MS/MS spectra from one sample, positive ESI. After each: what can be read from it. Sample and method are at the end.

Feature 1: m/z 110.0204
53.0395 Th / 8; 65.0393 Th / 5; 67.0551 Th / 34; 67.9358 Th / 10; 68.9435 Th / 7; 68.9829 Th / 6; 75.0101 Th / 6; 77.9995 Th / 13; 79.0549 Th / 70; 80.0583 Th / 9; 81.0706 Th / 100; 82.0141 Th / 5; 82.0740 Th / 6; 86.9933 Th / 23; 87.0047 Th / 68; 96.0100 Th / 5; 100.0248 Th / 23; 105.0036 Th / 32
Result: Not annotated. RT 0.2 min.

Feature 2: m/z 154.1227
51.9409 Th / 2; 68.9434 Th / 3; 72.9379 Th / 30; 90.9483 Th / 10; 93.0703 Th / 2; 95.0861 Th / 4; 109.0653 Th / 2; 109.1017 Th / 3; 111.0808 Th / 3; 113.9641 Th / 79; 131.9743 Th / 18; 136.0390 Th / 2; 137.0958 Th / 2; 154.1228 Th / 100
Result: Composition C9H16NO+; not identified further. Some main peaks are unassigned, so the spectrum may be mixed. RT 0.2 min.

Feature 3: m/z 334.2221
55.0551 Th / 12 [C4H7+]; 57.0344 Th / 16 [C3H5O+]; 59.0500 Th / 14 [C3H7O+]; 69.0707 Th / 28 [C5H9+]; 71.0501 Th / 10 [C4H7O+]; 79.0551 Th / 11 [C6H7+]; 81.0707 Th / 10 [C6H9+]; 93.0708 Th / 9 [C7H9+]; 95.0860 Th / 21 [C7H11+]; 97.0653 Th / 100 [C6H9O+]; 99.0445 Th / 22 [C5H7O2+]; 101.0602 Th / 37 [C5H9O2+]; 109.0652 Th / 24 [C7H9O+]; 111.0443 Th / 12 [C6H7O2+]; 111.0810 Th / 16 [C7H11O+]; 113.0602 Th / 52 [C6H9O2+]; 115.0757 Th / 20 [C6H11O2+]; 123.0808 Th / 20 [C8H11O+]; 125.0606 Th / 9 [C7H9O2+]; 131.0707 Th / 22 [C6H11O3+]; 149.0599 Th / 12 [C9H9O2+]; 169.0859 Th / 17 [C9H13O3+]
Result: Likely formula C16H28O6 ([M+NH4]+, ion C16H32NO6+). (p = 0.88). RT 2.2 min.

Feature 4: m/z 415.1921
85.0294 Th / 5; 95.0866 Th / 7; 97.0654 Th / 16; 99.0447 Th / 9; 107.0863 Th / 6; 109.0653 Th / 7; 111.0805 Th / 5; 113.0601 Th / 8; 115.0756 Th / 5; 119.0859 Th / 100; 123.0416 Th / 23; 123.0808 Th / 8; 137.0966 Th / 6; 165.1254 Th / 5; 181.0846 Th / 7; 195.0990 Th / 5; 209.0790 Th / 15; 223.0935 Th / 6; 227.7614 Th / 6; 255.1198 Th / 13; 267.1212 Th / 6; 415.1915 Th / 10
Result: Fragments with one fitting formula: 137.0966 C9H13O+, 123.0808 C8H11O+, 119.0859 C9H11+, 113.0601 C6H9O2+, 111.0805 C7H11O+, 109.0653 C7H9O+, 107.0863 C8H11+, 99.0447 C5H7O2+, 97.0654 C6H9O+. RT 2.5 min.

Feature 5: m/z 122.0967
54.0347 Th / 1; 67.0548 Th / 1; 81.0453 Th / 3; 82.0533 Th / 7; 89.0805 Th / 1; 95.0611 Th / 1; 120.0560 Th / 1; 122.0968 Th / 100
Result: Likely formula C8H11N ([M+H]+, ion C8H12N+). RT 5.4 min.

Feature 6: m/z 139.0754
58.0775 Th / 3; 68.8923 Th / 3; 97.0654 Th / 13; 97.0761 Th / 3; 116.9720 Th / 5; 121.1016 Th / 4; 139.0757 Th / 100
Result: Likely formula C8H10O2 ([M+H]+, ion C8H11O2+). RT 5.7 min.

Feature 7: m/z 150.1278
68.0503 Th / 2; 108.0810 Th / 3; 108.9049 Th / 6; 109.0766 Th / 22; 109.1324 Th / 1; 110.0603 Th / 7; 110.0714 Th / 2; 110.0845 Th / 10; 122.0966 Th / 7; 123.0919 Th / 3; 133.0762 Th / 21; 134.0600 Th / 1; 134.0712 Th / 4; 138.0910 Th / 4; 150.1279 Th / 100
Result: Composition C10H16N+; not identified further. RT 5.8 min.

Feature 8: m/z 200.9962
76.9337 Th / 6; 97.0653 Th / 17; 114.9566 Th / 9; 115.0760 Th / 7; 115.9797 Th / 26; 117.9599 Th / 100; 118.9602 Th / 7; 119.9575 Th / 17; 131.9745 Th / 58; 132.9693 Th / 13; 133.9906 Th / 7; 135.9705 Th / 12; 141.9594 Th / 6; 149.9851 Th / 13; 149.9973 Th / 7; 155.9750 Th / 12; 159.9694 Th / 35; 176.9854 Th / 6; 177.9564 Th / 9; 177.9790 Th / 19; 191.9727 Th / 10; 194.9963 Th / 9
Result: Reads as inorganic or metal-containing ion. (p = 0.80). RT 6.0 min.

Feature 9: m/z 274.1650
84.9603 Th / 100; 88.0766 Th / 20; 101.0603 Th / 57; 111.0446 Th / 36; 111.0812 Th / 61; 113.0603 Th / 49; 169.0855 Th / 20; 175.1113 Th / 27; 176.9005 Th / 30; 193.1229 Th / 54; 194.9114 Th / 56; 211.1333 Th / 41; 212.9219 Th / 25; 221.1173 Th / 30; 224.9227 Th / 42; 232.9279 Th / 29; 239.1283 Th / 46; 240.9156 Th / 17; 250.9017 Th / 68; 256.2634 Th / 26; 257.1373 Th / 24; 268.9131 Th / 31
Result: Composition C13H24NO5+; not identified further. This scan alone may not settle the call. RT 6.0 min.

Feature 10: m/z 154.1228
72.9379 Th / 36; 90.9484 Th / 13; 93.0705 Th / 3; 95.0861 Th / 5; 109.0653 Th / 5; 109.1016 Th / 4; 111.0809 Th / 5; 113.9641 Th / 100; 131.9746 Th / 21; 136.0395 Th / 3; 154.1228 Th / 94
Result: Composition C9H16NO+; not identified further. Some main peaks are unassigned, so the spectrum may be mixed. RT 8.4 min.

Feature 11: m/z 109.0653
53.0395 Th / 9 [C4H5+ (loss of C3H4O)]; 65.0396 Th / 3; 67.0551 Th / 22 [C5H7+ (loss of C2H2O)]; 67.9357 Th / 12; 69.0343 Th / 9 [C4H5O+ (loss of C3H4)]; 72.9376 Th / 3; 79.0550 Th / 55 [C6H7+ (loss of CH2O)]; 81.0706 Th / 100 [C6H9+ (loss of CO)]; 86.9934 Th / 4; 87.0050 Th / 4; 90.0852 Th / 3; 100.0252 Th / 4; 105.0037 Th / 6; 109.0653 Th / 62 [C7H9O+ (precursor)]
Result: Likely formula C7H8O ([M+H]+, ion C7H9O+). (p = 0.80). RT 9.1 min.

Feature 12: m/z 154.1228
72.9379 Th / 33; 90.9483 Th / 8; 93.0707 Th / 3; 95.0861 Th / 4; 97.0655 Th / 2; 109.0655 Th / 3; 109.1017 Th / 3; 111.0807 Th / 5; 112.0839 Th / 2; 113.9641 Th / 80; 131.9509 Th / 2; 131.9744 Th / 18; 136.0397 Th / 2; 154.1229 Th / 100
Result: Composition C9H16NO+; not identified further. Some main peaks are unassigned, so the spectrum may be mixed. RT 9.5 min.

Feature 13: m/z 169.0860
69.0344 Th / 6 [C4H5O+]; 79.0550 Th / 5 [C6H7+ (loss of C3H6O3)]; 81.0706 Th / 32 [C6H9+ (loss of C3H4O3)]; 85.0655 Th / 3; 95.0861 Th / 3; 99.0810 Th / 7 [C6H11O+ (loss of C3H2O2)]; 109.0653 Th / 100 [C7H9O+ (loss of C2H4O2)]; 110.0687 Th / 4; 111.0445 Th / 31 [C6H7O2+ (loss of C3H6O)]; 123.0808 Th / 49 [C8H11O+ (loss of CH2O2)]; 127.0757 Th / 16 [C7H11O2+ (loss of C2H2O)]; 141.0914 Th / 3; 151.0760 Th / 6 [C9H11O2+ (loss of H2O)]; 169.0861 Th / 20 [C9H13O3+ (precursor)]
Result: Likely formula C9H12O3 ([M+H]+, ion C9H13O3+). (p = 0.81). RT 9.9 min.
Possible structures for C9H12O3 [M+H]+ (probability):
3-methyl-2-(3-oxobutyl)-2H-furan-5-one, CC(=O)CCC1OC(=O)C=C1C 0.09
3,5-dimethyl-5-(2-oxopropyl)furan-2-one, CC(=O)CC1(C)C=C(C)C(=O)O1 0.05
CC(=O)CCC1=C(C)COC1=O (in silico) 0.04
none of these 0.82

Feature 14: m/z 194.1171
58.0660 Th / 18 [C3H8N+]; 79.0547 Th / 4 [C6H7+]; 83.0861 Th / 5 [C6H11+]; 107.0860 Th / 9 [C8H11+ (loss of C3H5NO2)]; 109.0651 Th / 6 [C7H9O+ (loss of C4H7NO)]; 109.1018 Th / 6 [C8H13+ (loss of C3H3NO2)]; 111.0809 Th / 7 [C7H11O+ (loss of C4H5NO)]; 119.0856 Th / 7 [C9H11+ (loss of C2H5NO2)]; 121.1015 Th / 10 [C9H13+ (loss of C2H3NO2)]; 135.0442 Th / 51 [C8H7O2+ (loss of C3H9N)]; 135.0807 Th / 14 [C9H11O+ (loss of C2H5NO)]; 136.0477 Th / 4; 137.0600 Th / 5 [C8H9O2+ (loss of C3H7N)]; 137.0961 Th / 15 [C9H13O+ (loss of C2H3NO)]; 149.0603 Th / 6 [C9H9O2+ (loss of C2H7N)]; 149.0963 Th / 10 [C10H13O+ (loss of CH3NO)]; 151.1118 Th / 6 [C10H15O+ (loss of HNCO)]; 153.0912 Th / 9 [C9H13O2+ (loss of C2H3N)]; 159.1181 Th / 7; 175.1116 Th / 5; 177.0912 Th / 8 [C11H13O2+ (loss of NH3)]; 194.1175 Th / 100 [C11H16NO2+ (precursor)]
Result: Likely formula C11H15NO2 ([M+H]+, ion C11H16NO2+). (p = 0.85). RT 10.0 min.
Possible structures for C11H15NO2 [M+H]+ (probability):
3,4-Methylenedioxy-N-methylamphetamine (MDMA), CNC(C)Cc1ccc2c(c1)OCO2 0.16
1,3-Benzodioxolylbutanamine, CCC(N)Cc1ccc2c(c1)OCO2 0.07
none of these 0.77

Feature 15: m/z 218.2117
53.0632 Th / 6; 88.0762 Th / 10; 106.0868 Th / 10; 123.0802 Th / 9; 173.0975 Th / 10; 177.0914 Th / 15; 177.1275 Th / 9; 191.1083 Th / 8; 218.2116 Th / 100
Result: Best ion formula, uncertain: C12H28NO2+. RT 10.1 min.

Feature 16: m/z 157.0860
59.0499 Th / 10 [C3H7O+ (loss of C5H6O2)]; 69.0708 Th / 34 [C5H9+ (loss of C3H4O3)]; 73.0657 Th / 25 [C4H9O+ (loss of C4H4O2)]; 74.9383 Th / 38; 85.0290 Th / 30 [C4H5O2+ (loss of C4H8O)]; 95.0862 Th / 10 [C7H11+ (loss of CH2O3)]; 97.0083 Th / 14; 97.0654 Th / 62 [C6H9O+ (loss of C2H4O2)]; 99.0447 Th / 91 [C5H7O2+ (loss of C3H6O)]; 99.0811 Th / 16 [C6H11O+ (loss of C2H2O2)]; 106.9921 Th / 40; 110.1051 Th / 14; 111.0811 Th / 26 [C7H11O+ (loss of CH2O2)]; 115.0760 Th / 13 [C6H11O2+ (loss of C2H2O)]; 115.9645 Th / 100; 121.1015 Th / 10; 125.0028 Th / 43; 125.0599 Th / 14 [C7H9O2+ (loss of CH4O)]; 131.9743 Th / 10; 133.9749 Th / 10; 142.0784 Th / 10; 157.0866 Th / 10 [C8H13O3+ (precursor)]
Result: Composition C8H13O3+; not identified further. (p = 0.99). RT 10.1 min.
Possible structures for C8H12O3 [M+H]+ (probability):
4-hydroxy-6-methoxyhepta-3,5-dien-2-one, COC(C)=CC(O)=CC(C)=O 0.15
none of these 0.85

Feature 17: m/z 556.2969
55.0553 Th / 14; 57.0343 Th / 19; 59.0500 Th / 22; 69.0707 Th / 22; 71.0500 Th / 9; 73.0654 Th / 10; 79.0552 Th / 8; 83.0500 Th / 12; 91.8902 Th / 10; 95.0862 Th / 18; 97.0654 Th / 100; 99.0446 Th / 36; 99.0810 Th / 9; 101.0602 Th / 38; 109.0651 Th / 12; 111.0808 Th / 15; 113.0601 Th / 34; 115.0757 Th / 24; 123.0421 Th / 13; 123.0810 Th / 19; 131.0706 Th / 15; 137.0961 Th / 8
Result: Formula candidates: C24H46NO13+ 0.67. Top candidate: [M+NH4]+ of C24H42O13. Under C24H46NO13+: fragments: 137.0961 C9H13O+, 131.0706 C6H11O3+, 123.0810 C8H11O+, 115.0757 C6H11O2+, 113.0601 C6H9O2+, 111.0808 C7H11O+, 109.0651 C7H9O+, 101.0602 C5H9O2+, 99.0810 C6H11O+, 99.0446 C5H7O2+, 97.0654 C6H9O+, 95.0862 C7H11+, 83.0500 C5H7O+, 79.0552 C6H7+, 73.0654 C4H9O+, 71.0500 C4H7O+, 69.0707 C5H9+, 59.0500 C3H7O+, 57.0343 C3H5O+, 55.0553 C4H7+. RT 10.2 min.

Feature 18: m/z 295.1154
69.0709 Th / 12 [C5H9+]; 83.0863 Th / 19 [C6H11+]; 95.0861 Th / 35 [C7H11+]; 97.0654 Th / 26 [C6H9O+]; 99.0446 Th / 27 [C5H7O2+]; 107.0861 Th / 23 [C8H11+]; 109.0651 Th / 17 [C7H9O+]; 109.1018 Th / 51 [C8H13+]; 113.0603 Th / 11 [C6H9O2+]; 119.0859 Th / 15 [C9H11+]; 121.1014 Th / 11 [C9H13+]; 123.0423 Th / 11 [C5H8NaO2+]; 123.0807 Th / 58 [C8H11O+]; 123.1170 Th / 19 [C9H15+]; 125.0964 Th / 12 [C8H13O+]; 135.1173 Th / 19 [C10H15+]; 137.0962 Th / 40 [C9H13O+]; 149.1327 Th / 31 [C11H17+]; 159.1170 Th / 12 [C12H15+]; 181.0841 Th / 12 [C8H14NaO3+]; 277.2159 Th / 12; 295.1154 Th / 100 [C13H20NaO6+ (precursor)]
Result: Best ion formula, uncertain: C13H20NaO6+. (p = 0.76). RT 10.4 min.

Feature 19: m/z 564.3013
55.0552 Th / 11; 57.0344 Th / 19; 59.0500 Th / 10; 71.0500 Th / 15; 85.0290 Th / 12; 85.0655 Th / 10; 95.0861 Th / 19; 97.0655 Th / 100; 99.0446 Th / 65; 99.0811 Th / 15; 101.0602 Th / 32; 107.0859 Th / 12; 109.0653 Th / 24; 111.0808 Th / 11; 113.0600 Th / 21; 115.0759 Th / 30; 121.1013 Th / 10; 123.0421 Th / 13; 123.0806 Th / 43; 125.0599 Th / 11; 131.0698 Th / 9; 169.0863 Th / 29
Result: Formula candidates: C26H46NO12+ 0.76. Top candidate: [M+NH4]+ of C26H42O12. Under C26H46NO12+: peaks explained: 169.0863 C9H13O3+, 131.0698 C6H11O3+, 125.0599 C7H9O2+, 123.0806 C8H11O+, 121.1013 C9H13+, 115.0759 C6H11O2+, 113.0600 C6H9O2+, 111.0808 C7H11O+, 109.0653 C7H9O+, 107.0859 C8H11+, 101.0602 C5H9O2+, 99.0811 C6H11O+, 99.0446 C5H7O2+, 97.0655 C6H9O+, 95.0861 C7H11+, 85.0655 C5H9O+, 85.0290 C4H5O2+, 71.0500 C4H7O+, 59.0500 C3H7O+, 57.0344 C3H5O+, 55.0552 C4H7+. RT 10.4 min.

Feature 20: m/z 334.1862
55.0551 Th / 13 [C4H7+]; 57.0343 Th / 22 [C3H5O+]; 59.0500 Th / 15 [C3H7O+]; 69.0706 Th / 26 [C5H9+]; 71.0500 Th / 13 [C4H7O+]; 93.0705 Th / 14 [C7H9+]; 95.0496 Th / 16 [C6H7O+]; 95.0861 Th / 26 [C7H11+]; 97.0653 Th / 100 [C6H9O+]; 99.0446 Th / 32 [C5H7O2+]; 101.0602 Th / 34 [C5H9O2+]; 109.0654 Th / 34 [C7H9O+]; 109.1017 Th / 28 [C8H13+]; 111.0447 Th / 15 [C6H7O2+]; 111.0810 Th / 25 [C7H11O+]; 113.0602 Th / 52 [C6H9O2+]; 115.0758 Th / 32 [C6H11O2+]; 121.1015 Th / 18 [C9H13+]; 123.0808 Th / 56 [C8H11O+]; 123.1172 Th / 14 [C9H15+]; 131.0700 Th / 17 [C6H11O3+]; 169.0863 Th / 19 [C9H13O3+]
Result: Likely formula C15H24O7 ([M+NH4]+, ion C15H28NO7+). (p = 0.89). RT 10.5 min.

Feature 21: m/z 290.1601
55.0551 Th / 6 [C4H7+]; 81.0707 Th / 5 [C6H9+]; 83.0864 Th / 6 [C6H11+]; 95.0860 Th / 11 [C7H11+]; 101.0602 Th / 23 [C5H9O2+]; 109.0652 Th / 19 [C7H9O+]; 109.1017 Th / 18 [C8H13+]; 111.0445 Th / 13 [C6H7O2+]; 113.0603 Th / 8 [C6H9O2+]; 121.1016 Th / 11 [C9H13+]; 123.0807 Th / 16 [C8H11O+]; 123.1173 Th / 9 [C9H15+]; 127.0760 Th / 29 [C7H11O2+]; 137.0971 Th / 5 [C9H13O+]; 139.1122 Th / 11 [C9H15O+]; 167.1070 Th / 13 [C10H15O2+]; 169.0860 Th / 100 [C9H13O3+]; 170.0897 Th / 5; 185.1181 Th / 6 [C10H17O3+]; 227.1276 Th / 21 [C12H19O4+ (loss of CH5NO2)]; 255.1242 Th / 7 [C13H19O5+ (loss of H2O + NH3)]; 290.1597 Th / 6 [C13H24NO6+ (precursor)]
Result: Likely formula C13H20O6 ([M+NH4]+, ion C13H24NO6+). (p = 0.89). RT 10.6 min.
Possible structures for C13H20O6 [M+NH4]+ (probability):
6,8-dioxotridecanedioic acid, O=C(O)CCCCC(=O)CC(=O)CCCCC(=O)O 0.05
CCC1CC(=O)OC(C)CC(=O)OC(C)CC(=O)O1 0.03
CC(C)(CC(=O)CC(=O)CC(C)(C)C(=O)O)C(=O)O (in silico) 0.03
none of these 0.89

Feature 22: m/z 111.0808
55.0187 Th / 3 [C3H3O+ (loss of C4H8)]; 55.0551 Th / 16 [C4H7+ (loss of C3H4O)]; 57.0343 Th / 1 [C3H5O+ (loss of C4H6)]; 67.0550 Th / 3 [C5H7+ (loss of C2H4O)]; 69.0343 Th / 3 [C4H5O+ (loss of C3H6)]; 69.0707 Th / 3 [C5H9+ (loss of C2H2O)]; 70.0660 Th / 1; 77.9997 Th / 2; 79.0550 Th / 4 [C6H7+ (loss of CH4O)]; 81.0707 Th / 5 [C6H9+ (loss of CH2O)]; 83.0497 Th / 6 [C5H7O+ (loss of C2H4)]; 83.0861 Th / 5 [C6H11+ (loss of CO)]; 87.0047 Th / 26; 88.0048 Th / 15; 89.0028 Th / 2; 91.0550 Th / 6; 91.8884 Th / 1; 93.0705 Th / 22 [C7H9+ (loss of H2O)]; 95.0499 Th / 4 [C6H7O+ (loss of CH4)]; 96.0098 Th / 2; 97.0102 Th / 7; 111.0809 Th / 100 [C7H11O+ (precursor)]
Result: Likely formula C7H10O ([M+H]+, ion C7H11O+). (p = 0.79). RT 10.6 min.

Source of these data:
Instrument: Q Exactive
Run details: run type: blank; method: C18 RP-UHPLC, positive LC-MS/MS, Q Exactive
Dataset: SEED - Hyperbaric Follow-Up Nov 2020
Tags: human, fecal
Repository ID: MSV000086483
